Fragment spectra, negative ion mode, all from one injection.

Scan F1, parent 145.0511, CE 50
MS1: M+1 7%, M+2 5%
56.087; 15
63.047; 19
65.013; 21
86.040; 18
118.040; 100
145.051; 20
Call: Ion C7H5N4-, likely [M-H]- of C7H6N4; structure open. A better scan would help confirm this. (p = 0.92). tR 0.3 min.

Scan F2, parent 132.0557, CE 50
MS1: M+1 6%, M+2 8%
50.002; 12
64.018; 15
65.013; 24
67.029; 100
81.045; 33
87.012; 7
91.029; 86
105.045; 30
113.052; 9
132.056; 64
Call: Ion formula probably C7H6N3-. The call may need more than this one scan. (p = 0.69). tR 2.7 min.

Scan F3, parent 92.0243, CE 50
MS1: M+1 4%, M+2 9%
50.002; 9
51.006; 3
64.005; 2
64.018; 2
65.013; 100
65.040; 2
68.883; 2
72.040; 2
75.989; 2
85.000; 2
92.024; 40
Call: Ion C4H2N3-, likely [M-H]- of C4H3N3; structure open. A better scan would help confirm this. (p = 0.86). tR 4.5 min.

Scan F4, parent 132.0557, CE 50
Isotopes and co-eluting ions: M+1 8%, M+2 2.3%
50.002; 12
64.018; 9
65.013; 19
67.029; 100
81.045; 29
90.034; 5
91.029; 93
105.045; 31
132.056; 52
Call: Ion formula probably C7H6N3-. The call may need more than this one scan. (p = 0.72). tR 6.6 min.

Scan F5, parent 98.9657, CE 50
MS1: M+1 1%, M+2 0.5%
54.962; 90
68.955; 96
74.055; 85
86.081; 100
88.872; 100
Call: Likely inorganic or metal-containing ion. (p = 0.65). tR 8.8 min.

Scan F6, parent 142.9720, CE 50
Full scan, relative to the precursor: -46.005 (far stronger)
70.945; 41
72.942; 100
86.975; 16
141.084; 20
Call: Likely inorganic or metal-containing ion. (p = 0.65). tR 10.6 min.

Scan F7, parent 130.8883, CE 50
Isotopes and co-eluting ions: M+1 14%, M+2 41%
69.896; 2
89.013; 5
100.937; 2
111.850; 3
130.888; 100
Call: Likely inorganic or metal-containing ion. (p = 0.65). tR 10.6 min.

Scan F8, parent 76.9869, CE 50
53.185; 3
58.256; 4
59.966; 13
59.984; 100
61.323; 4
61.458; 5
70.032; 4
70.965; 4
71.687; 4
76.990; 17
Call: Likely inorganic or metal-containing ion. (p = 0.65). tR 14.8 min.

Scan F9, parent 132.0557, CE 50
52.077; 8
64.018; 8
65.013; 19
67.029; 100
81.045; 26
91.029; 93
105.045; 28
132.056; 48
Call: Ion C7H6N3-, likely [M-H]- of C7H7N3; structure open. A better scan would help confirm this. (p = 0.90). tR 14.8 min.
Possible structures for C7H7N3 [M-H]- (probability): 8% imidazo[1,2-a]pyridin-5-amine, Nc1cccc2nccn12 | 8% 1-(1H-pyrrol-2-yl)imidazole, c1c[nH]c(-n2ccnc2)c1 | 3% 1-(1H-pyrrol-3-yl)imidazole, c1cn(-c2cc[nH]c2)cn1 | 81% not listed

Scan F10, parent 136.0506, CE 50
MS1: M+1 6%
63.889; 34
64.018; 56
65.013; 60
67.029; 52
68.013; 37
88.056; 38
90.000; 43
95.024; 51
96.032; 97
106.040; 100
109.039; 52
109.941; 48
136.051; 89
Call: Ion formula probably C6H6N3O-. The call may need more than this one scan. (p = 0.68). tR 24.7 min.

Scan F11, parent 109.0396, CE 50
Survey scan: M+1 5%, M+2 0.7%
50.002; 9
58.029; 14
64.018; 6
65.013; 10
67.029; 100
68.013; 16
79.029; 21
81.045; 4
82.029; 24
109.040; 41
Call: Ion formula probably C5H5N2O-. The call may need more than this one scan. (p = 0.80). tR 24.9 min.

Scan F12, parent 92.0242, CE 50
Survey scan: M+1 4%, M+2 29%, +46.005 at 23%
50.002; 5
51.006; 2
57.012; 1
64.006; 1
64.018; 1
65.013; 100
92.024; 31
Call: Ion C4H2N3-, likely [M-H]- of C4H3N3; structure open. A better scan would help confirm this. (p = 0.90). tR 24.9 min.

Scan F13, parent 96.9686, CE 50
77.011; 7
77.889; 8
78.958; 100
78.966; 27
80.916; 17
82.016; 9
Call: Likely inorganic or metal-containing ion. (p = 0.80) The spectrum may be mixed. tR 24.9 min.

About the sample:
Instrument: Q Exactive
Study design: Stable-isotope probing of natural North Pacific marine microbial communities to track degradation of homarine. Seawater was spiked with 2H3-homarine or left unamended and particulate metabolites were sampled at 2, 24 and 48 hours at two stations.
Run type: pooled QC
Method: data-dependent acquisition, negative mode, collision energy 50
This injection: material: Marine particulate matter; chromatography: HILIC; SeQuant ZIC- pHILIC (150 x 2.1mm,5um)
Data set: Homarine catabolism: Isotope-tracing metabolomics experiments for cruise TN397
